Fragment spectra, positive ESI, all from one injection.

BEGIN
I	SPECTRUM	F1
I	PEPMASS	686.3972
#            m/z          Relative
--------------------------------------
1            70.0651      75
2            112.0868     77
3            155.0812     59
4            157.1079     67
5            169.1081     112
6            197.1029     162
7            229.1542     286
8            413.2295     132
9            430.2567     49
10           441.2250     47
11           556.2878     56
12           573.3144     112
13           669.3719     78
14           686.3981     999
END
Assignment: Precursor loses NH3 to 669.3719. [M+H]+ of C33H51N9O7; a weak lead is CCC(C)C(NC(=O)C1CCCN1C(=O)C(Cc1ccccc1)NC(=O)C1CCCN1C(=O)CNC(=O)C(N)CCCNC(=N)N)C(=O)O or something close to it. Confidence 0.69. Retention time: 288 s.
Possible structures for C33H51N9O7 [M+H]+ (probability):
- CCC(C)C(NC(=O)C1CCCN1C(=O)C(Cc1ccccc1)NC(=O)C1CCCN1C(=O)CNC(=O)C(N)CCCNC(=N)N)C(=O)O, p=69%
- other, p=31%

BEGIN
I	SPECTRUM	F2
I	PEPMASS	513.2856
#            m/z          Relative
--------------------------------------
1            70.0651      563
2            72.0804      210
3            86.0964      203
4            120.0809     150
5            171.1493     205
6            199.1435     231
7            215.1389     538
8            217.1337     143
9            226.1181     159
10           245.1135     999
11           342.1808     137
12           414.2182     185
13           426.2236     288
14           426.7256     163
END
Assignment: Low-mass fragments fit 86.0964 C5H12N+, 72.0804 C4H10N+, 70.0651 C4H8N+. Retention time: 289 s.

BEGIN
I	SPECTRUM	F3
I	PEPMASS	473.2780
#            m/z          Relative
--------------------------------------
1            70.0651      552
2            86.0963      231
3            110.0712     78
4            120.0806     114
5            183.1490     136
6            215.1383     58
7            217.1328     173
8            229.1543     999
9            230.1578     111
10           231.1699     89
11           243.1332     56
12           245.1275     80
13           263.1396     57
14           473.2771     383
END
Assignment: Ion C25H37N4O5+, likely [M+H]+ of C25H36N4O5; structure open. This scan alone may not settle the call. Confidence 0.80. Retention time: 289 s.
Possible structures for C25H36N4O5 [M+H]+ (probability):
- CCC(C)C(NC(=O)C1CCCN1C(=O)C(Cc1ccccc1)NC(=O)C1CCCN1)C(=O)O (in silico), p=12%
- CC(C)CC(NC(=O)C1CCCN1C(=O)C(Cc1ccccc1)NC(=O)C1CCCN1)C(=O)O (in silico), p=4%
- other, p=84%

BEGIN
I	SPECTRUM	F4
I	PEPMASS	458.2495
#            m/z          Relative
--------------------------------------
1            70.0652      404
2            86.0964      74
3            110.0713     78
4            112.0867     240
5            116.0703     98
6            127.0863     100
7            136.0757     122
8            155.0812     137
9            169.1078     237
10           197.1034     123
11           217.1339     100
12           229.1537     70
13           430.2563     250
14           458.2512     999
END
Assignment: Precursor loses CO to 430.2563. Ion C22H32N7O4+, likely [M+H]+ of C22H31N7O4; structure open. Confidence 0.87. Retention time: 290 s.
Possible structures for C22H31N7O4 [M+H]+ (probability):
- N=C(N)NCCCC1NC(=O)C(Cc2ccccc2)NC(=O)C2CCCN2C(=O)CNC1=O (in silico), p=7%
- N=C(N)NCCCC1NC(=O)CNC(=O)C2CCCN2C(=O)C(Cc2ccccc2)NC1=O (in silico), p=6%
- other, p=87%

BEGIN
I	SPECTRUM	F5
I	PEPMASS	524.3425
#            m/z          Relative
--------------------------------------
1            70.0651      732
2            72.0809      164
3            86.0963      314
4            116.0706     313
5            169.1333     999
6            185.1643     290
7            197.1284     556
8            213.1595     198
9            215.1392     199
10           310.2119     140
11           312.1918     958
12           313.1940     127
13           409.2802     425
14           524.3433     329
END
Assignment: [M+H]+ of C26H45N5O6; a weak lead is CC(C)CC(NC(=O)C(N)C(C)C)C(=O)N1CCCC1C(=O)NC(C(=O)N1CCCC1C(=O)O)C(C)C or something close to it. Class: Polypeptides. Confidence 0.59. Retention time: 290 s.
Possible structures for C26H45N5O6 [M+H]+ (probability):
- CC(C)CC(NC(=O)C(N)C(C)C)C(=O)N1CCCC1C(=O)NC(C(=O)N1CCCC1C(=O)O)C(C)C, p=59%
- CCC(C)C(NC(=O)C(N)C(C)C)C(=O)N1CCCC1C(=O)NC(C(=O)N1CCCC1C(=O)O)C(C)C (in silico), p=3%
- other, p=38%

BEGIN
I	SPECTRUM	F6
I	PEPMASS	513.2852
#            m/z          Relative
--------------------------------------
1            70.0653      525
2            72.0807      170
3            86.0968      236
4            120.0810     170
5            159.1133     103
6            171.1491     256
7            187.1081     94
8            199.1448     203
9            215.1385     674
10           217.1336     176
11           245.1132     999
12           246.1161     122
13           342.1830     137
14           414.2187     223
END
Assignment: Low-mass fragments fit 120.0810 C8H10N+, 86.0968 C5H12N+, 72.0807 C4H10N+, 70.0653 C4H8N+. Retention time: 290 s.

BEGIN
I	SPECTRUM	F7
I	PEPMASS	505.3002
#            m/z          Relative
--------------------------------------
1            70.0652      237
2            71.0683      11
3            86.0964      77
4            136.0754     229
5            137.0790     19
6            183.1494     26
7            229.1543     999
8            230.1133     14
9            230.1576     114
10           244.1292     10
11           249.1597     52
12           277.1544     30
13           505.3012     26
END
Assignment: [M+H]+ of C26H40N4O6; a weak lead is CCC(C)C(NC(=O)C1CCCN1C(=O)C(NC(=O)C(N)Cc1ccc(O)cc1)C(C)CC)C(=O)O or something close to it. Confidence 0.53. Retention time: 291 s.

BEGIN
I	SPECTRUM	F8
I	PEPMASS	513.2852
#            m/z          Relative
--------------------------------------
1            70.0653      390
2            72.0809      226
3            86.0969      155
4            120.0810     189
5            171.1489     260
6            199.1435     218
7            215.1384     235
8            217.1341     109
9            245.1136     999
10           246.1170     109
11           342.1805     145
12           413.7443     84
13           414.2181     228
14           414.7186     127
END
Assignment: Best ion formula, uncertain: C26H37N6O5+. The call may need more than this one scan. Confidence 0.59. Retention time: 292 s.
Possible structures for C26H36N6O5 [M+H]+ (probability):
- Angiotensin I/II (5-8), CCC(C)C(N)C(=O)NC(Cc1cnc[nH]1)C(=O)N1CCCC1C(=O)NC(Cc1ccccc1)C(=O)O, p=29%
- CC(C)CC(N)C(=O)NC(Cc1cnc[nH]1)C(=O)N1CCCC1C(=O)NC(Cc1ccccc1)C(=O)O (in silico), p=3%
- other, p=68%

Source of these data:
Source: Burkholderia cenocepacia
MS platform: impact II
Medium: LB
Strain: J2315
Dose: 30 uM
Extract: C18 solid-phase extraction
Time: 24 h
Project: Burkholderia trimethoprim SCFM2vsLB
Accession: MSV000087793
